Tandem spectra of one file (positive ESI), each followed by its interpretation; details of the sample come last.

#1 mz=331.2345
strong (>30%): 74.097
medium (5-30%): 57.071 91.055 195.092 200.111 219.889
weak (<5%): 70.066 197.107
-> Fragments with one fitting formula: 91.055 C7H7+, 74.097 C4H12N+. No confident formula. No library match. Retention time: 1.5 min.

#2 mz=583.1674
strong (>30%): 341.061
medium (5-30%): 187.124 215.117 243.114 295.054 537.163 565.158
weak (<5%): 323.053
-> Losses from the precursor: H2O to 565.158, CH2O2 to 537.163. No confident formula. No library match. Retention time: 1.5 min.

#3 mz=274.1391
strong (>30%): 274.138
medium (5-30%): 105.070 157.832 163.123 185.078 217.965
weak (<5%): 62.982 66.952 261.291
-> Fragments with one fitting formula: 163.123 C10H15N2+, 105.070 C8H9+. No confident formula. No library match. Retention time: 3.5 min.

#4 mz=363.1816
strong (>30%): 319.192 [C20H23N4+ (loss of CO2)] 363.182 [C21H23N4O2+ (precursor)]
medium (5-30%): 74.097 [C4H12N+] 144.081 [C10H10N+] 145.084 290.139 302.166 [C20H20N3+ (loss of CH3NO2)] 353.135
weak (<5%): 70.877 120.081 [C8H10N+] 136.113 [C9H14N+] 146.061 [C9H8NO+] 147.063 156.081 [C11H10N+] 158.060 [C10H8NO+] 236.118 [C15H14N3+] 250.133 276.151 [C18H18N3+ (loss of C3H5NO2)]
-> Tentative composition C21H23N4O2+. Another ion of the same compound would help confirm this. Retention time: 2.8 min.

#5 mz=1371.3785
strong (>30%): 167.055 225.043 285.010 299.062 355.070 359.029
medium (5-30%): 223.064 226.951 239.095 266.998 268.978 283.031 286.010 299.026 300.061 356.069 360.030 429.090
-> Likely siloxane background ion. Retention time: 7.4 min.

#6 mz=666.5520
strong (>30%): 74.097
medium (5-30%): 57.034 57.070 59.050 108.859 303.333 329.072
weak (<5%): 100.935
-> Tentative formulas, best first: C36H76NO9+ (score 0.71, explains 63%). If C36H76NO9+: peaks explained: 59.050 C3H7O+, 57.070 C4H9+, 57.034 C3H5O+. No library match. Retention time: 5.9 min.

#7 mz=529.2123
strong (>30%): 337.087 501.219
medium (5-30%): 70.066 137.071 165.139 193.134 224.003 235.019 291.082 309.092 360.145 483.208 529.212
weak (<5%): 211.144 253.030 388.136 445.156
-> Losses from the precursor: CO to 501.219. Fragments with one fitting formula: 165.139 C10H17N2+, 137.071 C7H9N2O+. No confident formula. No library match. Retention time: 1.5 min.

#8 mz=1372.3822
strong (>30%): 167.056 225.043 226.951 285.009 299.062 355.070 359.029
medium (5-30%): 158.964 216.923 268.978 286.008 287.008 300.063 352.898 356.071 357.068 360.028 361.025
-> Likely siloxane background ion. Retention time: 7.3 min.

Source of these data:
Source: Bacillus subtilis
Study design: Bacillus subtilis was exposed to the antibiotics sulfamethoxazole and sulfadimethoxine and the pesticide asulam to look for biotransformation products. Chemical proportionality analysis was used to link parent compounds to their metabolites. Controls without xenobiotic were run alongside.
Run details: treatment: untreated control
Data set: ChemProp2-Xenobiotic Metabolism
